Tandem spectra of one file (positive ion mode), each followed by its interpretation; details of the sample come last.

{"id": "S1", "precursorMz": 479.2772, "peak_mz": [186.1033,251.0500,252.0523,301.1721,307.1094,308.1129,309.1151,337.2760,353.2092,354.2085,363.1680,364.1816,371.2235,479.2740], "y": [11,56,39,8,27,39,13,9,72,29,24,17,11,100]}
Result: No confident formula. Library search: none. Eluted at 416 s.

{"id": "S2", "precursorMz": 925.6157, "peak_mz": [337.2727,467.3122,468.3180,481.2917,482.2960,483.3030], "y": [13,20,5,100,34,8], "ion": ["","C28H44NaO4+","","","",""]}
Result: Tentative composition C56H86NaO9+. Another ion of the same compound would help confirm this. Estimated probability 0.69. Eluted at 442 s.

{"id": "S3", "precursorMz": 457.3299, "peak_mz": [109.0651,121.0716,123.1142,157.1024,161.0964,173.0973,186.1041,199.1139,315.2321,316.2330,317.2358,397.3140,398.3119,457.3234], "y": [5,4,5,6,5,6,5,5,100,32,7,13,6,9], "ion": ["C7H9O+","","","C12H13+","C11H13O+","C12H13O+","","","C21H31O2+","","","C27H41O2+","",""]}
Result: Tentative composition C29H45O4+. Estimated probability 0.83. Eluted at 450 s.
Structure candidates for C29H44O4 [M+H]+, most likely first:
Callystatin A, CCC(C=CC1CC=CC(=O)O1)=CC(C)CC=CC(C)=CC(C)C(=O)C(C)C(O)C(C)CC 0.24
C=C1CCC2(OC1)OC1CC3C4CCC5CC(OC(C)=O)CCC5(C)C4CCC3(C)C1C2C 0.04
Diosgenin acetate, CC(=O)OC1CCC2(C)C(=CCC3C2CCC2(C)C3CC3OC4(CCC(C)CO4)C(C)C32)C1 0.04
something else 0.68

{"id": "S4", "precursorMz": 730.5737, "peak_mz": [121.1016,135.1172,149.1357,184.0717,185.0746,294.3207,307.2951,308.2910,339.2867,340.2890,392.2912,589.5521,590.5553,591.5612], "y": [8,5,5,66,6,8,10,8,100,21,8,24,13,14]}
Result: Ion formula C41H81NO7P+; adduct and structure open. This scan alone may not settle the call. Eluted at 460 s.

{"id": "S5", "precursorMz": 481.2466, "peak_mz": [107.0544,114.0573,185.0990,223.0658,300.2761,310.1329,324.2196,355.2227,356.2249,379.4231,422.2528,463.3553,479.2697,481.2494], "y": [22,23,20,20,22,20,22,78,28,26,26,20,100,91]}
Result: No confident formula. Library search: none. Eluted at 476 s.

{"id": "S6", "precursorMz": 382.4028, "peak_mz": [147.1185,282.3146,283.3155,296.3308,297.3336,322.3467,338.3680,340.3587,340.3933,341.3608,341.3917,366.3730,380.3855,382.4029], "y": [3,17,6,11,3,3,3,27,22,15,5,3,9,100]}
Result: Precursor loses C2H2O to 340.3933, C3H6 to 340.3587. Tentative formulas, best first: C25H52NO+, score 0.52. Top candidate: [M+H]+ of C25H51NO. If C25H52NO+: assigned ions: 366.3730 C24H48NO+, 340.3933 C23H50N+, 340.3587 C22H46NO+, 322.3467 C22H44N+, 296.3308 C20H42N+, 282.3146 C19H40N+. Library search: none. Eluted at 570 s.

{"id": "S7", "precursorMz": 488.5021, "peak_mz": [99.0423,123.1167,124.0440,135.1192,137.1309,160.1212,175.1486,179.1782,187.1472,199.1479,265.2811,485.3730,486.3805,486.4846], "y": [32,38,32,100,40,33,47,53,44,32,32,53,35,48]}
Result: Small ions: 123.1167 C9H15+. No confident formula. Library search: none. Eluted at 599 s.

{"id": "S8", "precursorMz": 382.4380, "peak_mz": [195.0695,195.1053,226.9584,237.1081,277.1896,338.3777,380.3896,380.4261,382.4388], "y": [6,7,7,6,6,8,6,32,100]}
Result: Tentative formulas, best first: C26H56N+, score 0.36. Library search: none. Eluted at 644 s.

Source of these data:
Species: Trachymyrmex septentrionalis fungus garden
MS platform: maXis
Extract: dichloromethane:methanol 2:1
Method: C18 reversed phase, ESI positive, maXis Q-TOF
Material: fungus garden
Project: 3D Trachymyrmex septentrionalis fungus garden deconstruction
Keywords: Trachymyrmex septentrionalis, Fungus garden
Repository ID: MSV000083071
